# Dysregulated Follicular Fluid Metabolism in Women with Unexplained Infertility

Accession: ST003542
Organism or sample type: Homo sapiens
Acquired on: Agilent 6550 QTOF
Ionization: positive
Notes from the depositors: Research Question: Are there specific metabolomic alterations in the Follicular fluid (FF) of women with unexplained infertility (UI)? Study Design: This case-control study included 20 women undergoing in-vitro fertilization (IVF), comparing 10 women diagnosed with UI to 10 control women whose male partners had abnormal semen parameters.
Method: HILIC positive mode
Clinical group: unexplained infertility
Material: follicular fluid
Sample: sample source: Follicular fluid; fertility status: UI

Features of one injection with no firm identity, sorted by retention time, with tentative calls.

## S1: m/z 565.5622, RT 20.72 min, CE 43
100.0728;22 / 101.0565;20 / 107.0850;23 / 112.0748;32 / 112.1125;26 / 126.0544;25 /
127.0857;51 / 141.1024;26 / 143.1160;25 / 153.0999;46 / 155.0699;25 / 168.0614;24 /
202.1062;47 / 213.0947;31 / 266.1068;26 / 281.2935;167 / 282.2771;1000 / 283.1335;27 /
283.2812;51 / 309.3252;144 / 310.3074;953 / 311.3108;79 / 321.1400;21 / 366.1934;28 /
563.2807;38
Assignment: Likely N-[2-(hexadecanoylamino)ethyl]octadecanamide, CCCCCCCCCCCCCCCCCC(=O)NCCNC(=O)CCCCCCCCCCCCCCC or a close isomer (C36H72N2O2, [M+H]+). Confidence 0.71.
Structure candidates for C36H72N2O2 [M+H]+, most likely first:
- 71% N-[2-(hexadecanoylamino)ethyl]octadecanamide, CCCCCCCCCCCCCCCCCC(=O)NCCNC(=O)CCCCCCCCCCCCCCC
- 29% none of these
Annotated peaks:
- m/z 127.0857 C6H11N2O+
- m/z 153.0999 C8H13N2O+
- m/z 282.2771 C18H36NO+
- m/z 310.3074 C20H40NO+

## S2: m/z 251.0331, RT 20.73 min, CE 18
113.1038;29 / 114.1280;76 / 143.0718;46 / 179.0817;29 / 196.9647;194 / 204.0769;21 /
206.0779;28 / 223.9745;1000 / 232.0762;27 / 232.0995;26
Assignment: Likely inorganic or metal-containing ion. Confidence 0.80.

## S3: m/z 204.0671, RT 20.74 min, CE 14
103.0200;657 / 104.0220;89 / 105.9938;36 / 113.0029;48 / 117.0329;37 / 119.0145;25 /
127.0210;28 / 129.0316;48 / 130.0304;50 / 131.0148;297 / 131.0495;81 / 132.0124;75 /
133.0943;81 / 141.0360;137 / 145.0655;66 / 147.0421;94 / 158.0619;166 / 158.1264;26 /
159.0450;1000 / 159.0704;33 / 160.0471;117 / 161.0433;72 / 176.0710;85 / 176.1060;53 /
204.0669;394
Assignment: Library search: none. Formula: undetermined. Neutral losses: CH3NO to 159.0450, CH2O2 to 158.0619.

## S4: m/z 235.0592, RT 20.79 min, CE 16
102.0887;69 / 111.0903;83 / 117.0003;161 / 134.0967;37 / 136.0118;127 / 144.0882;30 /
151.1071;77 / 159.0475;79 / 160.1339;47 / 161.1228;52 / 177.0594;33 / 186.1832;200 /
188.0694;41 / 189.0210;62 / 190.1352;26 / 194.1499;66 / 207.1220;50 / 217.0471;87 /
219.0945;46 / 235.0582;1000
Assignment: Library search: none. Formula: undetermined. Neutral losses: H2O to 217.0471.

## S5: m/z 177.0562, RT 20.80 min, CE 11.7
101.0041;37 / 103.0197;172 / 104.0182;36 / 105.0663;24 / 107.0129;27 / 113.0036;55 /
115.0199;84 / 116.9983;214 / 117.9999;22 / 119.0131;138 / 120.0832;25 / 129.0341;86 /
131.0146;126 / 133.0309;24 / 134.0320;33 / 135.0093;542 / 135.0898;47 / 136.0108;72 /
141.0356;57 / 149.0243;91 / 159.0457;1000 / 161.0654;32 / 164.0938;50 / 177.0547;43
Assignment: Likely aluminium adduct ion: AlC5H12NO4+. Confidence 0.73.

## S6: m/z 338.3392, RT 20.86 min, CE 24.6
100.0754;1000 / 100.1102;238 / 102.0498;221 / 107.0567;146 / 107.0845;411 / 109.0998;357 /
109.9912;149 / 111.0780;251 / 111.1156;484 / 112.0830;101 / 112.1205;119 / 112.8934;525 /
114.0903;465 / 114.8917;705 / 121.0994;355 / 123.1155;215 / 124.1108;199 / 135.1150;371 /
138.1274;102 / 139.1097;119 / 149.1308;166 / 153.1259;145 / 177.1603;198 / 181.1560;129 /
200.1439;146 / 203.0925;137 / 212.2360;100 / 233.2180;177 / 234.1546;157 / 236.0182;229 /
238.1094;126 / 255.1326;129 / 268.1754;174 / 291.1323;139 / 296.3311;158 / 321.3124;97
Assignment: Tentative composition C22H44NO+. Confidence 0.87.
Annotated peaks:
- m/z 100.0754 C5H10NO+
- m/z 100.1102 C6H14N+
- m/z 107.0845 C8H11+
- m/z 109.0998 C8H13+
- m/z 111.1156 C8H15+
- m/z 114.0903 C6H12NO+
- m/z 121.0994 C9H13+
- m/z 123.1155 C9H15+
- m/z 124.1108 C8H14N+
- m/z 135.1150 C10H15+
- m/z 139.1097 C9H15O+
- m/z 149.1308 C11H17+
- m/z 153.1259 C10H17O+
- m/z 181.1560 C12H21O+
- m/z 212.2360 C14H30N+
- m/z 321.3124 C22H41O+

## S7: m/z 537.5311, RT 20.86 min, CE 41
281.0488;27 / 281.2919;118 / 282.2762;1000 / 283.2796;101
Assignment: [M+H]+ of C34H68N2O2; a weak lead is N-[2-(hexadecanoylamino)ethyl]hexadecanamide, CCCCCCCCCCCCCCCC(=O)NCCNC(=O)CCCCCCCCCCCCCCC or something close to it. Likely class: Fatty Acyls. Confidence 0.66.
Structure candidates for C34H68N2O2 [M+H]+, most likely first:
- 66% N-[2-(hexadecanoylamino)ethyl]hexadecanamide, CCCCCCCCCCCCCCCC(=O)NCCNC(=O)CCCCCCCCCCCCCCC
- 34% none of these
Annotated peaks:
- m/z 281.2919 C18H37N2+
- m/z 282.2762 C18H36NO+

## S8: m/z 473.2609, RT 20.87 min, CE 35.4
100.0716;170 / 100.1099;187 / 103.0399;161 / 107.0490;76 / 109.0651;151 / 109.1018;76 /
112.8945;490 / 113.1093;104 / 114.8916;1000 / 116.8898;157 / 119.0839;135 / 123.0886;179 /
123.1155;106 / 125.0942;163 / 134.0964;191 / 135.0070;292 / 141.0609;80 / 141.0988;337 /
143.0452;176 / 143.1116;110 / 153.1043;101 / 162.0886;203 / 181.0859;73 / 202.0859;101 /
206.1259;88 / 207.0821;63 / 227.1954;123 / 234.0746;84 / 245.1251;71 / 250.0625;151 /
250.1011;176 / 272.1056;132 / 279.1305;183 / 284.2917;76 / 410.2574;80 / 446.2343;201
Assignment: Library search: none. Formula: undetermined. By mass alone: 123.1155 C9H15+, 119.0839 C9H11+.

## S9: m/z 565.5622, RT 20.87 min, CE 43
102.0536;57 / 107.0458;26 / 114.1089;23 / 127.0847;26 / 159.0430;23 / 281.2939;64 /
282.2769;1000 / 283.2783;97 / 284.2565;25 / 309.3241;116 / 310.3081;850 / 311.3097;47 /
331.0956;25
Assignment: Likely N-[2-(hexadecanoylamino)ethyl]octadecanamide, CCCCCCCCCCCCCCCCCC(=O)NCCNC(=O)CCCCCCCCCCCCCCC or a close isomer (C36H72N2O2, [M+H]+). Confidence 0.72.
Structure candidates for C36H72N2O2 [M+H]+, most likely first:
- 72% N-[2-(hexadecanoylamino)ethyl]octadecanamide, CCCCCCCCCCCCCCCCCC(=O)NCCNC(=O)CCCCCCCCCCCCCCC
- 28% none of these
Annotated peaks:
- m/z 102.0536 C4H8NO2+
- m/z 282.2769 C18H36NO+
- m/z 309.3241 C20H41N2+
- m/z 310.3081 C20H40NO+

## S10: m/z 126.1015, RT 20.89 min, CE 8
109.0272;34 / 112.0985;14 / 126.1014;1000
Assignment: The ion is C6H12N3+. A better scan would help confirm this.

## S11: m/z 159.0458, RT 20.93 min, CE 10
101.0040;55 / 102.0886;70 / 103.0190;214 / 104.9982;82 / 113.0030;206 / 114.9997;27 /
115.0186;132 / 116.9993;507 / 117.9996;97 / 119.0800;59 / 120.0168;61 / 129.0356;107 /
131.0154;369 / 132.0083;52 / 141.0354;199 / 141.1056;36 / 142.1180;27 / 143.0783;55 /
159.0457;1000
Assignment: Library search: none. Formula: undetermined. Neutral losses: H2O to 141.0354, C2H4 to 131.0154, C3H6 to 116.9993, C2H6O to 113.0030.

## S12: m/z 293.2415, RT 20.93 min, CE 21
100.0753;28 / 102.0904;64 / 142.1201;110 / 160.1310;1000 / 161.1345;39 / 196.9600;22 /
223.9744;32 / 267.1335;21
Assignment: [M+H]+ of C14H32N2O4; best candidate, uncertain: Edetol, CC(O)CN(CCN(CC(C)O)CC(C)O)CC(C)O. This spectrum alone may not be enough to confirm it. Confidence 0.57.
Structure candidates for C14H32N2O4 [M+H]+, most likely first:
- 57% Edetol, CC(O)CN(CCN(CC(C)O)CC(C)O)CC(C)O
- 43% none of these
Annotated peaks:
- m/z 102.0904 C5H12NO+
- m/z 160.1310 C8H18NO2+

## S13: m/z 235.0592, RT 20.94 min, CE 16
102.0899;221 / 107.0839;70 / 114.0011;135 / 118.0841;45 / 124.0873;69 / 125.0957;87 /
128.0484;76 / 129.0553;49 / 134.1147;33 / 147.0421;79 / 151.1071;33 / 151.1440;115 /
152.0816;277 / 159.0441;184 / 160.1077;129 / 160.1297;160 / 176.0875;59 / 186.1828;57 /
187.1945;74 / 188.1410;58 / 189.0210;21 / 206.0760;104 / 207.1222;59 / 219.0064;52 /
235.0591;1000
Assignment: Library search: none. Formula: undetermined. By mass alone: 128.0484 C9H6N+, 102.0899 C5H12NO+.

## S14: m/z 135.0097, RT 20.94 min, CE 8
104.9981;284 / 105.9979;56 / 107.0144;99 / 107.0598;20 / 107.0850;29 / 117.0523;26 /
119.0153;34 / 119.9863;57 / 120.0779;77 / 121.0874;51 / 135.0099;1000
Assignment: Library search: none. Formula: undetermined. Neutral losses: CO to 107.0144, CH2O to 104.9981.

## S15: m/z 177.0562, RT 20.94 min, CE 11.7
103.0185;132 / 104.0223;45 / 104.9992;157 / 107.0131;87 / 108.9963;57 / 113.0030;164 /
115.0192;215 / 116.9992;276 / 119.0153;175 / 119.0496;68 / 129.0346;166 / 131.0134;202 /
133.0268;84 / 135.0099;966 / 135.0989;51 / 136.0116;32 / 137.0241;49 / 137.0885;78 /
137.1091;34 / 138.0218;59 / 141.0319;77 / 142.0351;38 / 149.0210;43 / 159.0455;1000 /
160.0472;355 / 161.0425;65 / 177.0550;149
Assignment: Likely aluminium adduct ion: AlC5H12NO4+. Confidence 0.73.

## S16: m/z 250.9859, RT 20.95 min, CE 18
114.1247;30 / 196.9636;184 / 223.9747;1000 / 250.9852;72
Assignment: Likely inorganic or metal-containing ion. A better scan would help confirm this. Confidence 0.78. The spectrum may be mixed.
